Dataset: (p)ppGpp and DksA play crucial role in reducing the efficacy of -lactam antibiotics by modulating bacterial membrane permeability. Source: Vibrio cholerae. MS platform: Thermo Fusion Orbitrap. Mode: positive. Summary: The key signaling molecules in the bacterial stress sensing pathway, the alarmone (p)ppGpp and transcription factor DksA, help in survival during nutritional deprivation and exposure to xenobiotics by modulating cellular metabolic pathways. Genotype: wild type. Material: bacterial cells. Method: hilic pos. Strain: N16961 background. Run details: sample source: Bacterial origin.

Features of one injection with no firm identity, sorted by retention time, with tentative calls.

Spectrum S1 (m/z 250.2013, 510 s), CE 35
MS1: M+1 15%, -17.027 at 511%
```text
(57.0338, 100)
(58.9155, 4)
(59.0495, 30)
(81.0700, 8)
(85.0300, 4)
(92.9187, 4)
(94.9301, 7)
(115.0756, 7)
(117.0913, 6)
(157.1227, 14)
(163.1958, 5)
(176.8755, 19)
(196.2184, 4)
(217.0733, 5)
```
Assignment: Best ion formula, uncertain: C12H28NO4+. Estimated probability 0.67.
Candidates for C12H24O4 [M+NH4]+, with the chance of each: C=CCOCC(C)OCC(C)OCC(C)O: 31% | 2-[2-(2-prop-2-enoxypropoxy)propoxy]propan-1-ol, C=CCOC(C)COC(C)COC(C)CO: 5% | something else: 64%
Peak assignments: 57.0338 C3H5O+ | 59.0495 C3H7O+ | 81.0700 C6H9+ | 115.0756 C6H11O2+ | 117.0913 C6H13O2+ | 157.1227 C9H17O2+ (loss of C3H11NO2)

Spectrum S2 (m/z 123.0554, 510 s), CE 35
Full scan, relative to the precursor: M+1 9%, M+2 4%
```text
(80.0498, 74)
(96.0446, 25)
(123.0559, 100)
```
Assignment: Tentatively Nicotinamide, NC(=O)c1cccnc1 or a related isomer (C6H6N2O, [M+H]+). Likely class: Pyridines and derivatives. Estimated probability 0.62.
Candidates for C6H6N2O [M+H]+, with the chance of each: Nicotinamide, NC(=O)c1cccnc1: 44% | Isonicotinamide, NC(=O)c1ccncc1: 8% | something else: 48%
Peak assignments: 80.0498 C5H6N+ (loss of HNCO) | 96.0446 C5H6NO+ (loss of HCN) | 123.0559 precursor

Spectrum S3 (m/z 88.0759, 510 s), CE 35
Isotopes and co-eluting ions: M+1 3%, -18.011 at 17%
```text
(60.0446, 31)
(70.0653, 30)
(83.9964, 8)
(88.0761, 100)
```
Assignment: C4H10NO+; most likely C4H9NO as [M+H]+. No structure assigned. Estimated probability 0.78.
Candidates for C4H9NO [M+H]+, with the chance of each: N-ethylacetamide, CCNC(C)=O: 30% | Butyramide, CCCC(N)=O: 12% | 3-methylazetidin-2-ol, CC1CNC1O: 11% | something else: 47%
Peak assignments: 60.0446 C2H6NO+ (loss of C2H4) | 70.0653 C4H8N+ (loss of H2O) | 88.0761 precursor

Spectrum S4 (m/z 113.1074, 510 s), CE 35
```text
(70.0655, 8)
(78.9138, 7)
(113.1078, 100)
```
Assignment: The ion is C6H13N2+. This scan alone may not settle the call. Estimated probability 0.97. The spectrum may be mixed.
Candidates for C6H12N2 [M+H]+, with the chance of each: 5-ethyl-2-methyl-2,5-dihydro-1H-imidazole, CCC1C=NC(C)N1: 7% | 2-methyl-4-methylidene-1,3-diazinane, C=C1CCNC(C)N1: 3% | something else: 90%
Peak assignments: 70.0655 C4H8N+ (loss of C2H5N) | 113.1078 precursor

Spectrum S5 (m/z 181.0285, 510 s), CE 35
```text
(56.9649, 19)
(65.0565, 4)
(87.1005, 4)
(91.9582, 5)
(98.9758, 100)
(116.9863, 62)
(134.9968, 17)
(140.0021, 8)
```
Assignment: Reads as inorganic or metal-containing ion. Estimated probability 0.80.

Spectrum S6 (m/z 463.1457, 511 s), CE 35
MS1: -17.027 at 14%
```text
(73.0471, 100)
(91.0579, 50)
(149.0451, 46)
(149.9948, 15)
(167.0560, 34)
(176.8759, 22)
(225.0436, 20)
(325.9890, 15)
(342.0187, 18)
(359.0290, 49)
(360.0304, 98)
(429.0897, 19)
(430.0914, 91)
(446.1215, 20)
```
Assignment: Reads as siloxane background ion. Estimated probability 0.95.

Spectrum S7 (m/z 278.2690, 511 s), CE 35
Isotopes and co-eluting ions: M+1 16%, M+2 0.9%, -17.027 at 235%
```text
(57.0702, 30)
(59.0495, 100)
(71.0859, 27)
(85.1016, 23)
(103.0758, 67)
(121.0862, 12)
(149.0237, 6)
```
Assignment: Tentatively 1-[2-(2-methoxyethoxy)ethoxy]decane, CCCCCCCCCCOCCOCCOC or a related isomer (C15H32O3, [M+NH4]+). Estimated probability 0.52.
Candidates for C15H32O3 [M+NH4]+, with the chance of each: 1-[2-(2-methoxyethoxy)ethoxy]decane, CCCCCCCCCCOCCOCCOC: 52% | 2-(1-decoxypropan-2-yloxy)ethanol, CCCCCCCCCCOCC(C)OCCO: 4% | something else: 44%
Peak assignments: 57.0702 C4H9+ | 59.0495 C3H7O+ | 71.0859 C5H11+ | 85.1016 C6H13+ | 103.0758 C5H11O2+ | 121.0862 C5H13O3+

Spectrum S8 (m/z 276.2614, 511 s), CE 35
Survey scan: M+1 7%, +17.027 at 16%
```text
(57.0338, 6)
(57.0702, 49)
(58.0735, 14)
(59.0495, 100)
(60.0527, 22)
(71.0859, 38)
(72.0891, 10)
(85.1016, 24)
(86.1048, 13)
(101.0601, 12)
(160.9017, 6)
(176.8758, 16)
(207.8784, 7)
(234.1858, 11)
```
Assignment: C16H35O3+; most likely C16H34O3 as [M+H]+. No structure assigned. What was isolated is the M+1 isotope of that ion. Estimated probability 0.92.

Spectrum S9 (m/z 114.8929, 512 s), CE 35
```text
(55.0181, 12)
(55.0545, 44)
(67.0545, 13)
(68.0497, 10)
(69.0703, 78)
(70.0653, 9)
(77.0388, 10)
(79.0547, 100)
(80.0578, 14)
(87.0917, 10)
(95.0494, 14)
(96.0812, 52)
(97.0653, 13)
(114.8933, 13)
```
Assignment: Unknown. The spectrum may be mixed.

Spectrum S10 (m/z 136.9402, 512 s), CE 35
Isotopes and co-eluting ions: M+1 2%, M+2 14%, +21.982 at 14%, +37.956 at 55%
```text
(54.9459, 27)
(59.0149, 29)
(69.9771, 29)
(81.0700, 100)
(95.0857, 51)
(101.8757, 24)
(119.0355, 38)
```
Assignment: No confident match or formula.

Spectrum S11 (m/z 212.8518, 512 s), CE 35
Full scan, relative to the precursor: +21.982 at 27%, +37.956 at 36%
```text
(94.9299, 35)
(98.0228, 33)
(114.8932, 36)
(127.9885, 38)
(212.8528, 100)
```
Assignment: Reads as inorganic or metal-containing ion. Estimated probability 0.65.

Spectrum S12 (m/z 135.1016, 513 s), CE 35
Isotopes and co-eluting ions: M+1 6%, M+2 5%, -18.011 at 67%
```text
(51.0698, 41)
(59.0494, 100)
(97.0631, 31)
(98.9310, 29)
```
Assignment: C6H15O3+; most likely C6H14O3 as [M+H]+. No structure assigned. Much of the strong signal is not assigned to this ion.

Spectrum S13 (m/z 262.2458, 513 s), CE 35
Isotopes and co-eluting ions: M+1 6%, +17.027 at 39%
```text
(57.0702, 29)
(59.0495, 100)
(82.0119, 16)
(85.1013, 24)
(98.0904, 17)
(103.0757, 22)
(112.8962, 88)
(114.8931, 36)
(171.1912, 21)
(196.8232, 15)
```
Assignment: The ion is C15H33O3+. What was isolated is the M+1 isotope of that ion.

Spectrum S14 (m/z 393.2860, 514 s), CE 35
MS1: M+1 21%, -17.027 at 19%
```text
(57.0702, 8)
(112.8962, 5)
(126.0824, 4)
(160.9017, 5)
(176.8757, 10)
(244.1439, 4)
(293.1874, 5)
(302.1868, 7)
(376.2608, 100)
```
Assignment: Best ion formula, uncertain: C21H37N4O3+. This scan alone may not settle the call. Estimated probability 0.87.
Peak assignments: 57.0702 C4H9+ | 293.1874 C16H25N2O3+ | 376.2608 C21H34N3O3+ (loss of NH3)

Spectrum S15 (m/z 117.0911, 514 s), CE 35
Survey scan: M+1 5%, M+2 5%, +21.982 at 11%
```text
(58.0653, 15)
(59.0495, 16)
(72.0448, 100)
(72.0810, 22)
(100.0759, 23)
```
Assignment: C6H13O2+; most likely C6H12O2 as [M+H]+. No structure assigned. Much of the strong signal is not assigned to this ion.

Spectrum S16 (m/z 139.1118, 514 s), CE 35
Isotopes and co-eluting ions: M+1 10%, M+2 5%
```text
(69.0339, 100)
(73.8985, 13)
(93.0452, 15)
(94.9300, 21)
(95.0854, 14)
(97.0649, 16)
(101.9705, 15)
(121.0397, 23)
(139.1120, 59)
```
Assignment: C9H15O+; most likely C9H14O as [M+H]+. No structure assigned. This scan alone may not settle the call. Estimated probability 0.78.
Candidates for C9H14O [M+H]+, with the chance of each: Isophorone, CC1=CC(=O)CC(C)(C)C1: 44% | 3,5,6-trimethylcyclohex-2-en-1-one, CC1=CC(=O)C(C)C(C)C1: 4% | something else: 52%
Peak assignments: 69.0339 C4H5O+ (loss of C5H10) | 95.0854 C7H11+ (loss of C2H4O) | 97.0649 C6H9O+ (loss of C3H6) | 139.1120 precursor

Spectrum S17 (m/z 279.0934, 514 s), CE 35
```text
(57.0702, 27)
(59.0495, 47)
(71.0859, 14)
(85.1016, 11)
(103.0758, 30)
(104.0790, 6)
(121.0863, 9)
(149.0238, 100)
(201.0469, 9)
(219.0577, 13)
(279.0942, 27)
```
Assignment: Best ion formula, uncertain: C18H16OP+. Much of the strong signal is not assigned to this ion. The spectrum may be mixed.

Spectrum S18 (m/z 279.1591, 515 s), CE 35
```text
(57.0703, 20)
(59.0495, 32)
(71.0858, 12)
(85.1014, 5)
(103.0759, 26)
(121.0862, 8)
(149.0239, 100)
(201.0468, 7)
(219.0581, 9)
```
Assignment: C16H23O4+; most likely C16H22O4 as [M+H]+. No structure assigned. Likely class: Benzene and substituted derivatives. Estimated probability 0.99. The spectrum may be mixed.
Candidates for C16H22O4 [M+H]+, with the chance of each: Dibutyl phthalate, CCCCOC(=O)c1ccccc1C(=O)OCCCC: 30% | MEHP, CCCCC(CC)COC(=O)c1ccccc1C(=O)O: 15% | Diisobutyl phthalate, CC(C)COC(=O)c1ccccc1C(=O)OCC(C)C: 11% | Octyl hydrogen phthalate, CCCCCCCCOC(=O)c1ccccc1C(=O)O: 6% | something else: 38%
Peak assignments: 57.0703 C4H9+ | 59.0495 C3H7O+ | 71.0858 C5H11+ | 85.1014 C6H13+ | 103.0759 C5H11O2+ | 121.0862 C5H13O3+ | 149.0239 C8H5O3+

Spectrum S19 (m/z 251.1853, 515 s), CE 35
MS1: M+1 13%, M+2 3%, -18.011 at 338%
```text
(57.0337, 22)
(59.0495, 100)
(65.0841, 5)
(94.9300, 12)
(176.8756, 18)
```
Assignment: [M+H]+ of C12H26O5; best candidate, uncertain: Tetrapropylene glycol, CC(O)COC(C)COC(C)COC(C)CO. Likely class: Organooxygen compounds. Estimated probability 0.53.
Candidates for C12H26O5 [M+H]+, with the chance of each: Tetrapropylene glycol, CC(O)COC(C)COC(C)COC(C)CO: 53% | CC(O)COC(C)COCC(C)OCC(C)O: 6% | 1-[2-[2-(2-hydroxypropoxy)propoxy]propoxy]propan-2-ol, CC(O)COCC(C)OCC(C)OCC(C)O: 5% | CC(O)COCC(C)OC(C)COCC(C)O: 5% | 3-[3-[3-(3-hydroxypropoxy)propoxy]propoxy]propan-1-ol, OCCCOCCCOCCCOCCCO: 5% | something else: 26%
Peak assignments: 57.0337 C3H5O+ | 59.0495 C3H7O+

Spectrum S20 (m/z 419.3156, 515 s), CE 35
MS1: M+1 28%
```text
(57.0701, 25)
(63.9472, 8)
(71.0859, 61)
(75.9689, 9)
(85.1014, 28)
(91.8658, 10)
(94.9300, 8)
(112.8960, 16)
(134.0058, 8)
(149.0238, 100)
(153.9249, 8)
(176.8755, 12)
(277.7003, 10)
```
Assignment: C26H43O4+; most likely C26H42O4 as [M+H]+. No structure assigned. Likely class: Benzene and substituted derivatives. This scan alone may not settle the call. Estimated probability 0.93.
Candidates for C26H42O4 [M+H]+, with the chance of each: Diisononyl phthalate, CC(C)CCCCCCOC(=O)c1ccccc1C(=O)OCCCCCCC(C)C: 30% | Bis(3,5,5-trimethylhexyl) phthalate, CC(CCOC(=O)c1ccccc1C(=O)OCCC(C)CC(C)(C)C)CC(C)(C)C: 6% | Dinonyl phthalate, CCCCCCCCCOC(=O)c1ccccc1C(=O)OCCCCCCCCC: 3% | Octyl decyl phthalate, CCCCCCCCCCOC(=O)c1ccccc1C(=O)OCCCCCCCC: 3% | something else: 58%
Peak assignments: 57.0701 C4H9+ | 71.0859 C5H11+ | 85.1014 C6H13+ | 149.0238 C8H5O3+

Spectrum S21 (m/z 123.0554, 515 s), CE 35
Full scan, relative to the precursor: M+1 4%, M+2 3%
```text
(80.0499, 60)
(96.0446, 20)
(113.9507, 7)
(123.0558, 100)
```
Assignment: C6H7N2O+; most likely C6H6N2O as [M+H]+. No structure assigned. Estimated probability 0.81.
Candidates for C6H6N2O [M+H]+, with the chance of each: Nicotinamide, NC(=O)c1cccnc1: 48% | Isonicotinamide, NC(=O)c1ccncc1: 23% | something else: 29%
Peak assignments: 80.0499 C5H6N+ (loss of HNCO) | 96.0446 C5H6NO+ (loss of HCN) | 123.0558 precursor

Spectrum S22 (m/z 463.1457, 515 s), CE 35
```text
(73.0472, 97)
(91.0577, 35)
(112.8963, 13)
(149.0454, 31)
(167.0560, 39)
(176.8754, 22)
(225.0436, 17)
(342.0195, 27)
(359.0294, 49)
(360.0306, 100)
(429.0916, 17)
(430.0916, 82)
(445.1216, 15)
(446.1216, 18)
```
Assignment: Reads as siloxane background ion. Estimated probability 0.95.

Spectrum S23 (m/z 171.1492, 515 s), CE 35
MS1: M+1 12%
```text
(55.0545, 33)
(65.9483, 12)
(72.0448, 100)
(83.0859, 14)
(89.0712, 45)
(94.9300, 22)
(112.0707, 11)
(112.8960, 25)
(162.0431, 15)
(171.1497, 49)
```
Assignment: [M+H]+ of C9H18N2O; best candidate, uncertain: 3-Cyclohexyl-1,1-dimethylurea, CN(C)C(=O)NC1CCCCC1. Estimated probability 0.60.
Candidates for C9H18N2O [M+H]+, with the chance of each: 3-Cyclohexyl-1,1-dimethylurea, CN(C)C(=O)NC1CCCCC1: 60% | N,N,4,4,6-pentamethyl-5,6-dihydro-1,3-oxazin-2-amine, CC1CC(C)(C)N=C(N(C)C)O1: 5% | something else: 35%
Peak assignments: 55.0545 C4H7+ | 72.0448 C3H6NO+ (loss of C6H13N) | 83.0859 C6H11+ (loss of C3H8N2O) | 89.0712 C3H9N2O+ (loss of C6H10) | 171.1497 precursor

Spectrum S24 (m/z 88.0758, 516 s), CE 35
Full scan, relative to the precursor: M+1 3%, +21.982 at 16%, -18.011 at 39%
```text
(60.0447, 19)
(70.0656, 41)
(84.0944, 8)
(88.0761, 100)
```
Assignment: C4H10NO+; most likely C4H9NO as [M+H]+. No structure assigned. Estimated probability 0.89.
Candidates for C4H9NO [M+H]+, with the chance of each: 2-aminobut-3-en-2-ol, C=CC(C)(N)O: 14% | 1-ethylaziridin-2-ol, CCN1CC1O: 7% | 2-(1-Aziridinyl)ethanol, OCCN1CC1: 6% | something else: 73%
Peak assignments: 60.0447 C2H6NO+ (loss of C2H4) | 70.0656 C4H8N+ (loss of H2O) | 88.0761 precursor

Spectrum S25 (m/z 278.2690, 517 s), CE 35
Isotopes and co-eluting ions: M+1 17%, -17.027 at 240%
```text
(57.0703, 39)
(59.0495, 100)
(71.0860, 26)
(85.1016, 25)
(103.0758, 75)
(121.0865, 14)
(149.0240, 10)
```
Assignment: Tentatively 1-[2-(2-methoxyethoxy)ethoxy]decane, CCCCCCCCCCOCCOCCOC or a related isomer (C15H32O3, [M+NH4]+). Likely class: Organooxygen compounds. Estimated probability 0.52.
Candidates for C15H32O3 [M+NH4]+, with the chance of each: 1-[2-(2-methoxyethoxy)ethoxy]decane, CCCCCCCCCCOCCOCCOC: 52% | 2-(1-decoxypropan-2-yloxy)ethanol, CCCCCCCCCCOCC(C)OCCO: 4% | something else: 44%
Peak assignments: 57.0703 C4H9+ | 59.0495 C3H7O+ | 71.0860 C5H11+ | 85.1016 C6H13+ | 103.0758 C5H11O2+ | 121.0865 C5H13O3+

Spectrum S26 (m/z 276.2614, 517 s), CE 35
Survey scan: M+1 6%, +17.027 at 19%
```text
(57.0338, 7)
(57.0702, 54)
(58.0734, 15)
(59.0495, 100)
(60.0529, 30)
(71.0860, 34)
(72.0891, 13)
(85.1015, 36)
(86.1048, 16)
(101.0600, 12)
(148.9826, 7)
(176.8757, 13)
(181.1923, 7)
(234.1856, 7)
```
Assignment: C16H35O3+; most likely C16H34O3 as [M+H]+. No structure assigned. What was isolated is the M+1 isotope of that ion. Estimated probability 0.92.

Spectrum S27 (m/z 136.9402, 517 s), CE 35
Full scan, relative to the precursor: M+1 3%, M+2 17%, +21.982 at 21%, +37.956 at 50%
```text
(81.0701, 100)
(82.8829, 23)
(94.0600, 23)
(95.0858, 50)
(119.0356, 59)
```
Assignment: Unassigned.

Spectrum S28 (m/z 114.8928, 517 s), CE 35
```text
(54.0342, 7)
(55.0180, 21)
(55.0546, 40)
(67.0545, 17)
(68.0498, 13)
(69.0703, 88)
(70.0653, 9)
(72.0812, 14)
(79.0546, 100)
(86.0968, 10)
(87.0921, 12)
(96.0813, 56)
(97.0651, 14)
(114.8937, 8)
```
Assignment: Unknown. The spectrum may be mixed.

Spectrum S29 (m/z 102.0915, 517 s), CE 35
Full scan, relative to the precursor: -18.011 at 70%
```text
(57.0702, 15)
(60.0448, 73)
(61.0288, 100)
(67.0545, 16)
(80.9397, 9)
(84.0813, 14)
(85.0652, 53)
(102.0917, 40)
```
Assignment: The ion is C5H12NO+. Estimated probability 1.00.
Peak assignments: 57.0702 C4H9+ (loss of CH3NO) | 60.0448 C2H6NO+ (loss of C3H6) | 67.0545 C5H7+ (loss of H2O + NH3) | 84.0813 C5H10N+ (loss of H2O) | 85.0652 C5H9O+ (loss of NH3) | 102.0917 precursor
